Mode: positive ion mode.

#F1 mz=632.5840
# INTENSE (50-100%)
283.263 [C18H35O2+]
# FAINT (0-15%)
57.070 [C4H9+] 59.050 [C3H7O+] 71.086 [C5H11+] 89.060 284.267 412.365
-> Tentative composition C37H78NO6+. (p = 0.51). It comes off at 374 s.
Candidates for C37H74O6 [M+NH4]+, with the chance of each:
- CCCCCCCCCCCCCCCC(=O)OCCOCCOCCOCCOCCCCCCCCCCCCC: 0.27
- something else: 0.73

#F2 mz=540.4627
# INTENSE (50-100%)
99.044 [C5H7O2+] 175.112 [C12H15O+] 193.123 [C12H17O2+] 211.133 [C12H19O3+]
# MODERATE (15-50%)
55.055 [C4H7+] 85.065 [C5H9O+] 101.060 [C5H9O2+] 113.060 [C6H9O2+] 129.055 [C6H9O3+] 133.101 [C10H13+] 147.117 [C11H15+]
# FAINT (0-15%)
83.086 [C6H11+] 105.070 [C8H9+] 151.112 [C10H15O+] 157.102 [C12H13+] 165.128 [C11H17O+] 194.126 212.137
-> Tentative composition C32H62NO5+. (p = 0.58). It comes off at 374 s.

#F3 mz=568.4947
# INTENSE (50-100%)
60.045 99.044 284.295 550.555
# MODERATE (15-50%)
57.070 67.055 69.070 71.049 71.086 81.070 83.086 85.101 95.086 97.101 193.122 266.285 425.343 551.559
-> By mass alone: 97.101 C7H13+, 95.086 C7H11+, 85.101 C6H13+, 83.086 C6H11+, 81.070 C6H9+, 71.086 C5H11+, 71.049 C4H7O+, 69.070 C5H9+, 67.055 C5H7+, 60.045 C2H6NO+, 57.070 C4H9+. It comes off at 374 s.

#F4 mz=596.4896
# INTENSE (50-100%)
99.044 [C5H7O2+] 183.102 [C10H15O3+]
# MODERATE (15-50%)
71.050 [C4H7O+] 81.070 [C6H9+] 95.086 [C7H11+] 100.048 109.101 [C8H13+] 125.096 [C8H13O+] 133.102 [C10H13+] 151.112 [C10H15O+] 165.091 [C10H13O2+] 167.107 [C10H15O2+] 195.102 [C11H15O3+] 277.180 [C17H25O3+] 295.190 [C17H27O4+]
# FAINT (0-15%)
74.097 121.101 [C9H13+] 279.233 [C18H31O2+]
-> Ion C35H66NO6+, likely [M+NH4]+ of C35H62O6; structure open. This scan alone may not settle the call. (p = 0.74). It comes off at 375 s.

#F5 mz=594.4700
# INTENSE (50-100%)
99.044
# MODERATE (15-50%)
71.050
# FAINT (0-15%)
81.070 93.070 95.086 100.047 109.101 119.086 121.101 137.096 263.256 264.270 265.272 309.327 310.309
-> By mass alone: 109.101 C8H13+, 95.086 C7H11+, 93.070 C7H9+, 81.070 C6H9+, 71.050 C4H7O+. It comes off at 375 s.

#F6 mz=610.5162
# INTENSE (50-100%)
264.269 [C18H34N+]
# FAINT (0-15%)
81.070 [C6H9+] 82.066 [C5H8N+] 95.086 [C7H11+] 121.102 [C9H13+] 252.269 [C17H34N+] 265.272 282.279 [C18H36NO+]
-> A weak lead: Cer 40:7;O2, C40H67NO3, [M+H]+. This scan alone may not settle the call. (p = 0.57). It comes off at 375 s.

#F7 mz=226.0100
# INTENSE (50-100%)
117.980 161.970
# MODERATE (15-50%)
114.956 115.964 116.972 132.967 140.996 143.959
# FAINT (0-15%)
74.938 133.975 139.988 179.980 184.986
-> Reads as inorganic or metal-containing ion. (p = 0.80). It comes off at 375 s.

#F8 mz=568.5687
# INTENSE (50-100%)
284.295 [C18H38NO+] 550.557 [C36H72NO2+ (loss of H2O)]
# MODERATE (15-50%)
57.070 [C4H9+] 60.045 [C2H6NO+] 67.055 [C5H7+] 81.070 [C6H9+] 95.086 [C7H11+] 266.285 [C18H36N+] 285.298 551.559
# FAINT (0-15%)
59.050 [C3H7O+] 69.070 [C5H9+] 71.086 [C5H11+] 83.086 [C6H11+] 97.102 [C7H13+] 109.102 [C8H13+] 138.091 [C8H12NO+] 193.086
-> Probably Cer 36:0;O2, C36H73NO3, as [M+H]+. (p = 0.81). It comes off at 376 s.

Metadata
Source: Homo sapiens
MS platform: Q Exactive
Material: feces
Extract: ethanol-water (9:1)
Time: day 1
Method: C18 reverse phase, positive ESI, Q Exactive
Keywords: SEED, untargeted metabolomics, fecal
